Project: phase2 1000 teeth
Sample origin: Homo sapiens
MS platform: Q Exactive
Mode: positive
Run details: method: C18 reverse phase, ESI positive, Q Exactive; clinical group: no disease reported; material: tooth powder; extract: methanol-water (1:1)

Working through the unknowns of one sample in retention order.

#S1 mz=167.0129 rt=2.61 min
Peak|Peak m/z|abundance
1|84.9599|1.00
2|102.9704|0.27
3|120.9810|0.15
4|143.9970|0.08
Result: Reads as inorganic or metal-containing ion.

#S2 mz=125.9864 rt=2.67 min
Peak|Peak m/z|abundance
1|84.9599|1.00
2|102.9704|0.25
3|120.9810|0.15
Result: Likely calcium adduct ion: CaC3H4NO2+.

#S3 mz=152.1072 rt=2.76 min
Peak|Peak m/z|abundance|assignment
1|82.0654|0.04|C5H8N+ loss of C4H6O
2|88.0045|0.05|
3|88.0233|0.14|
4|96.0443|0.04|C5H6NO+ loss of C4H8
5|96.0807|0.04|C6H10N+ loss of C3H4O
6|110.0604|0.07|C6H8NO+ loss of C3H6
7|110.0965|0.07|C7H12N+ loss of C2H2O
8|124.0758|0.04|C7H10NO+ loss of C2H4
9|124.1124|0.12|C8H14N+ loss of CO
10|152.1073|1.00|C9H14NO+ precursor
Result: Ion formula C9H14NO+; adduct and structure open.

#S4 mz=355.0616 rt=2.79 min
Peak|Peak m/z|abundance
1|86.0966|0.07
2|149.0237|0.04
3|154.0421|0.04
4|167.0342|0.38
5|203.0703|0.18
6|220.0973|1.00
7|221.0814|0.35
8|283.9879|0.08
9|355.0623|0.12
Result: Low-mass fragments fit 86.0966 C5H12N+. Candidate ion formulas, none certain: C16H17Cl2N2O3+ 0.11. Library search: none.

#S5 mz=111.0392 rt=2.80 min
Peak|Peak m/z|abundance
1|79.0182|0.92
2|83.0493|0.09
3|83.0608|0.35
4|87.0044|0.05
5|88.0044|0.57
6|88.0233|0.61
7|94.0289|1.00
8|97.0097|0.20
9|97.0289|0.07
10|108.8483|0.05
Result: No formula scored well. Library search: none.

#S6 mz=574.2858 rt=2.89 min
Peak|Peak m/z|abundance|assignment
1|81.0702|0.16|C6H9+
2|84.0810|0.15|C5H10N+
3|99.0442|0.23|C5H7O2+
4|102.0915|0.11|C5H12NO+
5|115.0392|0.14|C5H7O3+
6|123.1170|0.40|C9H15+
7|159.0655|1.00|C7H11O4+
8|216.1235|0.94|C10H18NO4+
9|360.1658|0.81|C16H26NO8+
10|574.2843|0.49|C27H44NO12+ precursor
Result: Ion formula probably C27H44NO12+.

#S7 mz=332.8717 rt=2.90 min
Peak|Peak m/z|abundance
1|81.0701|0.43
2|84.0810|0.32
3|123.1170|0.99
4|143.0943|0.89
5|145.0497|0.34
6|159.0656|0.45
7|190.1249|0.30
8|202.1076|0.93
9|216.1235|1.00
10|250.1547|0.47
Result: Low-mass fragments fit 123.1170 C9H15+, 84.0810 C5H10N+, 81.0701 C6H9+. No formula scored well. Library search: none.

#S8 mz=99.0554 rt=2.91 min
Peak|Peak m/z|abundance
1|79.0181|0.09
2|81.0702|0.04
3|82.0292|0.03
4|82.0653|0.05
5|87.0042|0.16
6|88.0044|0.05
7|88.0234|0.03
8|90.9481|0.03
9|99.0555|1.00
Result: Ion formula C4H7N2O+; adduct and structure open. This scan alone may not settle the call.

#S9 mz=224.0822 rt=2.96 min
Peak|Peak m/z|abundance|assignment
1|179.0605|0.43|C12H7N2+ loss of CH3NO
2|197.0713|0.09|C12H9N2O+ loss of HCN
3|207.0555|1.00|C13H7N2O+ loss of NH3
4|224.0823|0.85|C13H10N3O+ precursor
Result: Likely phenazine-1-carboxamide, NC(=O)c1cccc2nc3ccccc3nc12 (C13H9N3O, [M+H]+). Likely class: Diazanaphthalenes.
Structure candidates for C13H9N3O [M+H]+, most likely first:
  phenazine-1-carboxamide, NC(=O)c1cccc2nc3ccccc3nc12 (86%)
  not listed (14%)

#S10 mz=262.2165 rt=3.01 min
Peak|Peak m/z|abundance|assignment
1|96.0445|0.22|C5H6NO+
2|100.1122|0.25|C6H14N+
3|163.0756|0.08|
4|163.1120|1.00|C11H15O+ loss of C6H13N
5|203.1063|0.07|
6|220.0971|0.10|
7|245.0811|0.11|
Result: [M+H]+ of C17H27NO; best candidate, uncertain: 4-tert-butyl-2-[(cyclohexylamino)methyl]phenol, CC(C)(C)c1ccc(O)c(CNC2CCCCC2)c1.
Structure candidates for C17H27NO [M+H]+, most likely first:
  4-tert-butyl-2-[(cyclohexylamino)methyl]phenol, CC(C)(C)c1ccc(O)c(CNC2CCCCC2)c1 (66%)
  2-tert-butyl-6-[(cyclohexylamino)methyl]phenol, CC(C)(C)c1cccc(CNC2CCCCC2)c1O (4%)
  not listed (30%)

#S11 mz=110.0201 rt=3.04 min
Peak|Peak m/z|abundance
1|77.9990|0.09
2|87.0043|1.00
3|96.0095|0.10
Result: Likely magnesium adduct ion: MgC2H4N3O+. This scan alone may not settle the call.

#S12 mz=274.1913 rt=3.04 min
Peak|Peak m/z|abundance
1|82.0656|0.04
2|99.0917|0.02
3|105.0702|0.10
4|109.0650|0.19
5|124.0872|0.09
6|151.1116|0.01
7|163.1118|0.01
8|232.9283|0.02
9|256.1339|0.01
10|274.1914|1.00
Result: Candidate ion formulas, none certain: C16H24N3O+ 0.87. If right, neutral C16H23N3O, [M+H]+. If C16H24N3O+: main product ions: 163.1118 C11H15O+, 151.1116 C10H15O+, 124.0872 C6H10N3+, 109.0650 C7H9O+, 105.0702 C8H9+, 99.0917 C5H11N2+, 82.0656 C5H8N+. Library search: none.

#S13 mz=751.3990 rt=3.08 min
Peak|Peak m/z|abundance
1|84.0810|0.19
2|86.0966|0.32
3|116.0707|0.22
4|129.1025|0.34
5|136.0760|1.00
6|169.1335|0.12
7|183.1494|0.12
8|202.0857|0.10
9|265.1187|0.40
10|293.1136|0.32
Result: Low-mass fragments fit 116.0707 C5H10NO2+, 86.0966 C5H12N+, 84.0810 C5H10N+. No formula scored well. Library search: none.

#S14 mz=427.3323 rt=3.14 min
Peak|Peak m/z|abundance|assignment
1|86.0966|0.55|C5H12N+
2|103.1231|1.00|C5H15N2+
3|163.1120|0.87|C11H15O+
4|265.2277|0.75|C16H29N2O+
Result: Ion C27H43N2O2+, likely [M+H]+ of C27H42N2O2; structure open. Likely class: Benzene and substituted derivatives.

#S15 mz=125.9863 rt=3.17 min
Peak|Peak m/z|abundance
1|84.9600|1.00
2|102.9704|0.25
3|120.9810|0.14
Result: Likely calcium adduct ion: CaC3H4NO2+.

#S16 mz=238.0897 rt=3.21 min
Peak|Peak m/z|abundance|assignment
1|164.1073|0.04|C10H14NO+ loss of C2H2OS
2|192.1383|0.04|
3|211.0872|0.11|
4|220.0794|1.00|C12H14NOS+ loss of H2O
5|220.1340|0.05|
6|221.0809|0.11|
7|238.0888|0.67|C12H16NO2S+ precursor
Result: Ion formula probably C12H16NO2S+.

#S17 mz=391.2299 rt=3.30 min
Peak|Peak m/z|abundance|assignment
1|149.0236|0.38|C8H5O3+
2|177.0885|1.00|C7H9N6+
3|207.0992|0.73|C8H11N6O+
4|253.1409|0.05|C9H21N2O6+
5|283.1511|0.25|
Result: Likely Hexa(methoxymethyl)melamine, COCN(COC)c1nc(N(COC)COC)nc(N(COC)COC)n1 (C15H30N6O6, [M+H]+). Likely class: Organonitrogen compounds.
Structure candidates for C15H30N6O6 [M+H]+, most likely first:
  Hexa(methoxymethyl)melamine, COCN(COC)c1nc(N(COC)COC)nc(N(COC)COC)n1 (79%)
  not listed (21%)

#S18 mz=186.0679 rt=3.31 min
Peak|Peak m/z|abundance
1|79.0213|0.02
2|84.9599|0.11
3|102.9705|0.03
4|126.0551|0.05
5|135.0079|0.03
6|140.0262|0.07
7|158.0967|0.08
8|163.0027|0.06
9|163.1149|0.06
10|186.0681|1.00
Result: Ion formula probably C9H13ClNO+. The call may need more than this one scan.

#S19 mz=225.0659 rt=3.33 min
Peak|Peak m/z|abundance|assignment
1|179.0603|0.11|C12H7N2+ loss of CH2O2
2|207.0553|0.69|C13H7N2O+ loss of H2O
3|225.0660|1.00|C13H9N2O2+ precursor
Result: Likely phenazine-1-carboxylic acid, O=C(O)c1cccc2nc3ccccc3nc12 (C13H8N2O2, [M+H]+). Likely class: Diazanaphthalenes.
Structure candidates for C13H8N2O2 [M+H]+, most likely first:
  phenazine-1-carboxylic acid, O=C(O)c1cccc2nc3ccccc3nc12 (90%)
  not listed (10%)

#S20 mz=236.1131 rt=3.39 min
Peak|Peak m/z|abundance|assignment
1|159.0654|1.00|C7H11O4+ loss of C2H7NO2
2|208.1689|0.18|
Result: Likely triacetin, CC(=O)OCC(COC(C)=O)OC(C)=O (C9H14O6, [M+NH4]+).
Structure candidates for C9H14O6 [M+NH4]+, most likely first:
  triacetin, CC(=O)OCC(COC(C)=O)OC(C)=O (80%)
  1,1-diacetyloxypropan-2-yl acetate, CC(=O)OC(C)C(OC(C)=O)OC(C)=O (6%)
  [2-acetyloxy-2-(2-oxopropoxy)ethyl] acetate, CC(=O)COC(COC(C)=O)OC(C)=O (3%)
  not listed (11%)

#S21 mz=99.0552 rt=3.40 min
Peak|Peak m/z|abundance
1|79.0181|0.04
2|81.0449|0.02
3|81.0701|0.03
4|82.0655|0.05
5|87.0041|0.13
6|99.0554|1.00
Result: Ion formula C4H7N2O+; adduct and structure open. This scan alone may not settle the call.

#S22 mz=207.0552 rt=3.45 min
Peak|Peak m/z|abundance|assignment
1|179.0605|1.00|C12H7N2+ loss of CO
2|197.0710|0.33|
3|207.0549|0.12|C13H7N2O+ precursor
Result: Likely phenazine-1-carboxylic acid, O=C(O)c1cccc2nc3ccccc3nc12 (C13H8N2O2, [M+H-H2O]+).
Structure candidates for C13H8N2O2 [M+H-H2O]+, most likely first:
  phenazine-1-carboxylic acid, O=C(O)c1cccc2nc3ccccc3nc12 (80%)
  not listed (20%)

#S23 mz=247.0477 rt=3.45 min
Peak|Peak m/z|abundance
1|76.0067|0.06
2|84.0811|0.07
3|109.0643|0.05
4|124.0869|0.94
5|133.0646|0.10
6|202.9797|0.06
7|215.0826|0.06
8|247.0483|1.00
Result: Ion formula C13H8N2NaO2+; adduct and structure open. Another ion of the same compound would help confirm this.

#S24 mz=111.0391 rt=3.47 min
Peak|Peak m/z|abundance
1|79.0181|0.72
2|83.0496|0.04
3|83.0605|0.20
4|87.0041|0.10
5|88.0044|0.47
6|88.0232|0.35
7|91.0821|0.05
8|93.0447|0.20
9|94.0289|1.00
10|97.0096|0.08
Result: No formula scored well. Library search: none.

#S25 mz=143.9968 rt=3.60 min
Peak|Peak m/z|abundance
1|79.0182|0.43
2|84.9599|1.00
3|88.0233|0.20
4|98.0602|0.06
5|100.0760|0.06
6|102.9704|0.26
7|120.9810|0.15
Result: Likely calcium adduct ion: CaC3H6NO3+.

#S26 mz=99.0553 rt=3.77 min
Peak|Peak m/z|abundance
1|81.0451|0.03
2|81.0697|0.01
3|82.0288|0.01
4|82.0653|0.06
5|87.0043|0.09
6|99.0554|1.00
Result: Ion C4H7N2O+, likely [M+H]+ of C4H6N2O; structure open.

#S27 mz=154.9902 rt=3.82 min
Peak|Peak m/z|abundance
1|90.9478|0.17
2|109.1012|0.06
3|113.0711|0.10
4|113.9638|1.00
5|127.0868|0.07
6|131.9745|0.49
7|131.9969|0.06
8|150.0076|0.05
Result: Reads as inorganic or metal-containing ion.

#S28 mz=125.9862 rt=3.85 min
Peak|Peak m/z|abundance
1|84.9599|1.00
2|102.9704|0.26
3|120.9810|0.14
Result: Likely calcium adduct ion: CaC3H4NO2+.

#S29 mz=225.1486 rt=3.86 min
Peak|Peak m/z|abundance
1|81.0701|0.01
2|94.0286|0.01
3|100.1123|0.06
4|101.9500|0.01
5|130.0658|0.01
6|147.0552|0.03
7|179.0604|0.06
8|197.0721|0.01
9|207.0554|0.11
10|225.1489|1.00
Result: Ion formula C13H21O3+; adduct and structure open. This scan alone may not settle the call.

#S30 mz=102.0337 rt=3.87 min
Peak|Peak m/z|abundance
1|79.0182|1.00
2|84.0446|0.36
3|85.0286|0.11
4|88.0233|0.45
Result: Ion formula probably C7H4N+. Another ion of the same compound would help confirm this. Some main peaks are unassigned, so the spectrum may be mixed.

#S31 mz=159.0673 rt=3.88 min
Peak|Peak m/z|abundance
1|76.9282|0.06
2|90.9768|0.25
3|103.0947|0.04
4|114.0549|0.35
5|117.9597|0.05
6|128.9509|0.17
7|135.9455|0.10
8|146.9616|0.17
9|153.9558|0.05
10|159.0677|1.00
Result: No formula scored well. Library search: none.

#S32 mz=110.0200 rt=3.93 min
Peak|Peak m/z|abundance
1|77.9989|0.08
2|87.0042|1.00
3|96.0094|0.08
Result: Likely magnesium adduct ion: MgC2H4N3O+. This scan alone may not settle the call.

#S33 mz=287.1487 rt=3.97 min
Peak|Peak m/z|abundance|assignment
1|113.0598|1.00|C6H9O2+
2|125.0712|0.19|
3|163.1119|0.10|C11H15O+
4|240.9102|0.07|
Result: [M+H]+ of C14H22O6; best candidate, uncertain: C=C(C)C(=O)OCCOCCOCCOC(=O)C(=C)C. This scan alone may not settle the call.
Structure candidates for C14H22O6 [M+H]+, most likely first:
  C=C(C)C(=O)OCCOCCOCCOC(=O)C(=C)C (62%)
  not listed (38%)

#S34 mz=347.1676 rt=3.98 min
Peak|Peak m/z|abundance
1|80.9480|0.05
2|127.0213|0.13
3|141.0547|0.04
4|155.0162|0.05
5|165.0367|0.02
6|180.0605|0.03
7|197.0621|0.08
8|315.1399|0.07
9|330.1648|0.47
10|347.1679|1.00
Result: Candidate ion formulas, none certain: C20H27O3S+ 0.36. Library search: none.
